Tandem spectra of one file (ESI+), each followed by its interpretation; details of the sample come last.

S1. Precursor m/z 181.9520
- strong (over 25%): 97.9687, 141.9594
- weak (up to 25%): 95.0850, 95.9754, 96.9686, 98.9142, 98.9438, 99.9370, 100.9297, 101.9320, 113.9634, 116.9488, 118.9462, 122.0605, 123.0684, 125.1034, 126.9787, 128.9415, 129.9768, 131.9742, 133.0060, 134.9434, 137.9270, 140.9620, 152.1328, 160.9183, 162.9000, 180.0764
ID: Reads as inorganic or metal-containing ion. This scan alone may not settle the call. RT 9.1 min.

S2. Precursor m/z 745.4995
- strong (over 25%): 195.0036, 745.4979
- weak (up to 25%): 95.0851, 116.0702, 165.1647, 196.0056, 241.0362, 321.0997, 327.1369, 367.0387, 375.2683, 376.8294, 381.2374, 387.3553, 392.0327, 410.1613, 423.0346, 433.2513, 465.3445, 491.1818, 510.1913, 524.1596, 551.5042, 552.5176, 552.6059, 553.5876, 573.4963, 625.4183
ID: Ion C38H75NaO10P+, likely [M+Na]+ of C38H75O10P; structure open. RT 18.4 min.
Peak formulas, by exact mass: m/z 165.1647 C12H21+; m/z 433.2513 C18H42O9P+; m/z 573.4963 C34H70O4P+; m/z 745.4979 C38H75NaO10P+ precursor

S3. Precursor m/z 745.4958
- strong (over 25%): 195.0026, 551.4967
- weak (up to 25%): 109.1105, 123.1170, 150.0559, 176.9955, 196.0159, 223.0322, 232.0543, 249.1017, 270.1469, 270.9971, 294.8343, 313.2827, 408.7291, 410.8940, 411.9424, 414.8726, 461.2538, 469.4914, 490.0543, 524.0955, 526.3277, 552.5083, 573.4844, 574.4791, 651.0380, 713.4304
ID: Tentative composition C38H75NaO10P+. RT 6.3 min.
Peak formulas, by exact mass: m/z 123.1170 C9H15+; m/z 195.0026 C3H9NaO6P+; m/z 461.2538 C19H42O10P+

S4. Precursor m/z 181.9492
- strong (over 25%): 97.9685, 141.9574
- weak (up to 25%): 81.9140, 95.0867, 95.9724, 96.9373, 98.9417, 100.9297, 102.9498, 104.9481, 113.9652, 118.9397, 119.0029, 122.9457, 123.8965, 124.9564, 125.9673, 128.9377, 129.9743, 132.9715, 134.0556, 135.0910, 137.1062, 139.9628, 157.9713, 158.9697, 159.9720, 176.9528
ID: Reads as inorganic or metal-containing ion. This scan alone may not settle the call. RT 16.9 min.

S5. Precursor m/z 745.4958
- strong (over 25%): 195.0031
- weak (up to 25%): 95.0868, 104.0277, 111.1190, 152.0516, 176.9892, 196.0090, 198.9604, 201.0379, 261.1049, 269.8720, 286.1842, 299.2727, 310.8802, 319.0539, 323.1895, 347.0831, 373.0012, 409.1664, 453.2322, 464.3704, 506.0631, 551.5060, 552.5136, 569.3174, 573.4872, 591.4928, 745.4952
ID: Ion C38H75NaO10P+, likely [M+Na]+ of C38H75O10P; structure open. RT 2.4 min.
Peak formulas, by exact mass: m/z 95.0868 C7H11+; m/z 198.9604 CH5NaO8P+; m/z 745.4952 C38H75NaO10P+ precursor

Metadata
Instrument: maXis
Run type: blank
Study: Cave Bacteria Metabolic Profiling
MassIVE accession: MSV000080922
